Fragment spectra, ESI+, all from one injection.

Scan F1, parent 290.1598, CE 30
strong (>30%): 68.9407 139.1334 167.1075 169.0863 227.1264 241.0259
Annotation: The ion is C13H24NO6+. This scan alone may not settle the call. The spectrum may be mixed. It comes off at 7.8 min.

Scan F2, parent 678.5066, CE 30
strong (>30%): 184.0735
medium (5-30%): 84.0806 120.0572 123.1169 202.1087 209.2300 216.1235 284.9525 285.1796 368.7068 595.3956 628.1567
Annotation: Likely the lipid PC 28:0 (C36H72NO8P, [M+H]+). The spectrum may be mixed. It comes off at 7.8 min.
Annotated peaks: m/z 84.0806 C5H10N+ | m/z 123.1169 C9H15+ | m/z 184.0735 C5H15NO4P+ | m/z 216.1235 C10H18NO4+

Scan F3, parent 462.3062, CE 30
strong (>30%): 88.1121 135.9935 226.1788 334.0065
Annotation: Best ion formula, uncertain: C23H44NO8+. Another ion of the same compound would help confirm this. The spectrum may be mixed. It comes off at 7.8 min.
Annotated peaks: m/z 88.1121 C5H14N+ | m/z 226.1788 C13H24NO2+

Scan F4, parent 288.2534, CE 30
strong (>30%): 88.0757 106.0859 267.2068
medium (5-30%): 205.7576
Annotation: Ion C16H34NO3+, likely [M+H]+ of C16H33NO3; structure open. The spectrum may be mixed. It comes off at 7.7 min.
Annotated peaks: m/z 88.0757 C4H10NO+ | m/z 106.0859 C4H12NO2+
Ranked candidates for C16H33NO3 [M+H]+: Lauryl diethanolamide, CCCCCCCCCCCC(=O)N(CCO)CCO 0.32 | something else 0.68

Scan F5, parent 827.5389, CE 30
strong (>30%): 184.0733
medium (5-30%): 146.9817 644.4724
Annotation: The ion is C46H78NNaO8P+. Likely class: Glycerophospholipids. The selected precursor is its M+1 isotope peak. It comes off at 7.8 min.

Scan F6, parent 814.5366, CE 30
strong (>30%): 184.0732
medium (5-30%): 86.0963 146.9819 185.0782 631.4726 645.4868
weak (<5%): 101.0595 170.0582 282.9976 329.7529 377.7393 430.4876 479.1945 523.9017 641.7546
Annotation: Best ion formula, uncertain: C45H78NNaO8P+. Likely class: Glycerophospholipids. The spectrum may be mixed. It comes off at 7.8 min.
Annotated peaks: m/z 86.0963 C5H12N+ | m/z 146.9819 C2H5NaO4P+ | m/z 282.9976 C9H9NaO7P+ | m/z 631.4726 C42H63O4+ | m/z 645.4868 C43H65O4+

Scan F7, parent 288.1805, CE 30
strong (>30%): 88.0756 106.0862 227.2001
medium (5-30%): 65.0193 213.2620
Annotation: Best ion formula, uncertain: C14H26NO5+. The spectrum may be mixed. It comes off at 7.8 min.
Annotated peaks: m/z 88.0756 C4H10NO+ | m/z 106.0862 C4H12NO2+

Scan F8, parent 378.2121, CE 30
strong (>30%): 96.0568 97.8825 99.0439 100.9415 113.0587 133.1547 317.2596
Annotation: Best ion formula, uncertain: C17H32NO8+. This scan alone may not settle the call. Some main peaks are unassigned, so the spectrum may be mixed. It comes off at 7.7 min.

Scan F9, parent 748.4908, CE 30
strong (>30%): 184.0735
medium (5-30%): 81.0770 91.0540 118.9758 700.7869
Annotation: Tentatively the lipid PC 34:6;O (C42H72NO9P, [M+H-H2O]+). It comes off at 7.8 min.
Annotated peaks: m/z 91.0540 C7H7+ | m/z 184.0735 C5H15NO4P+

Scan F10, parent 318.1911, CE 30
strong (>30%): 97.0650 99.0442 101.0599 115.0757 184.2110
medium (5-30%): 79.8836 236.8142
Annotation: Best ion formula, uncertain: C15H28NO6+. It comes off at 7.8 min.
Annotated peaks: m/z 97.0650 C6H9O+ | m/z 99.0442 C5H7O2+ | m/z 101.0599 C5H9O2+ | m/z 115.0757 C6H11O2+

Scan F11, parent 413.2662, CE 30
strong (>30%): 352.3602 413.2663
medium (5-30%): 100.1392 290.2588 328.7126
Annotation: The ion is C24H38NaO4+. This scan alone may not settle the call. It comes off at 7.8 min.

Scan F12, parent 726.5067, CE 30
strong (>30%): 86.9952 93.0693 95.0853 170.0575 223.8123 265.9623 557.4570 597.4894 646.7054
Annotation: Best ion formula, uncertain: C40H73NO8P+. It comes off at 7.8 min.
Annotated peaks: m/z 93.0693 C7H9+ | m/z 95.0853 C7H11+ | m/z 170.0575 C4H13NO4P+
Ranked candidates for C40H72NO8P [M+H]+: CCC=CCC=CCC=CCC=CCCCCC(=O)OC(COC(=O)CCCCCCCCCCCCCC)COP(=O)(O)OCCN(C)C 0.11 | something else 0.89

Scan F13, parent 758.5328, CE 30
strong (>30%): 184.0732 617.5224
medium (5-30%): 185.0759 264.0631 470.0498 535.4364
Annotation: The ion is C41H77NO9P+. This scan alone may not settle the call. It comes off at 7.8 min.
Annotated peaks: m/z 184.0732 C5H15NO4P+ | m/z 264.0631 C9H15NO6P+

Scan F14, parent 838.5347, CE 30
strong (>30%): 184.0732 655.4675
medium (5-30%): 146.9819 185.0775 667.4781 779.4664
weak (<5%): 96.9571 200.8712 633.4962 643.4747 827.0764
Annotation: Best ion formula, uncertain: C47H78NNaO8P+. The spectrum may be mixed. It comes off at 7.8 min.
Annotated peaks: m/z 146.9819 C2H5NaO4P+ | m/z 633.4962 C37H71NaO4P+

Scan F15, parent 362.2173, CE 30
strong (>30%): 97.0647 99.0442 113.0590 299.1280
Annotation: Best ion formula, uncertain: C17H32NO7+. It comes off at 7.7 min.
Annotated peaks: m/z 97.0647 C6H9O+ | m/z 99.0442 C5H7O2+ | m/z 113.0590 C6H9O2+
Ranked candidates for C17H28O7 [M+NH4]+: [6-oxo-6-(2-prop-2-enoyloxyethoxy)hexyl] 6-hydroxyhexanoate, C=CC(=O)OCCOC(=O)CCCCCOC(=O)CCCCCO 0.26 | something else 0.74

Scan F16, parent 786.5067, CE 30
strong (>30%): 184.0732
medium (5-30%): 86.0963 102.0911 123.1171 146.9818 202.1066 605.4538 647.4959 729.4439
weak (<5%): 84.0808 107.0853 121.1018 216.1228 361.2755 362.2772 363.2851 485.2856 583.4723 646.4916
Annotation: Ion C45H73NO8P+, likely [M+H]+ of C45H72NO8P; structure open. This scan alone may not settle the call. It comes off at 7.8 min.
Annotated peaks: m/z 84.0808 C5H10N+ | m/z 86.0963 C5H12N+ | m/z 102.0911 C5H12NO+ | m/z 107.0853 C8H11+ | m/z 123.1171 C9H15+ | m/z 184.0732 C5H15NO4P+ | m/z 202.1066 C9H16NO4+ | m/z 216.1228 C10H18NO4+ | m/z 583.4723 C38H63O4+

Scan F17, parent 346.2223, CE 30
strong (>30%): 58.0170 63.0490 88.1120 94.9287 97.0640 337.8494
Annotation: Best ion formula, uncertain: C17H32NO6+. This scan alone may not settle the call. Some main peaks are unassigned, so the spectrum may be mixed. It comes off at 7.8 min.

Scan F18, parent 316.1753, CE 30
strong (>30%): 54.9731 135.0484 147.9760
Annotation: Best ion formula, uncertain: C15H26NO6+. This scan alone may not settle the call. Some main peaks are unassigned, so the spectrum may be mixed. The spectrum may be mixed. It comes off at 7.7 min.

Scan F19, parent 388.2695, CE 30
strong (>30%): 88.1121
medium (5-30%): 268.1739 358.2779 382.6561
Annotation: Best ion formula, uncertain: C20H38NO6+. This scan alone may not settle the call. The spectrum may be mixed. It comes off at 7.8 min.
Annotated peaks: m/z 88.1121 C5H14N+

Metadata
Source: Caenorhabditis elegans
Instrument: Thermo Orbitrap ID-X Tribrid
Medium: NGM plates with OP50, 51 mM NaCl
Time: day 1 adult
Genotype: wild type
Method: positive mode lipidomics, C18
Material: whole worms (day 1 adults)
This injection: sample source: C.Elegans tissue
Project: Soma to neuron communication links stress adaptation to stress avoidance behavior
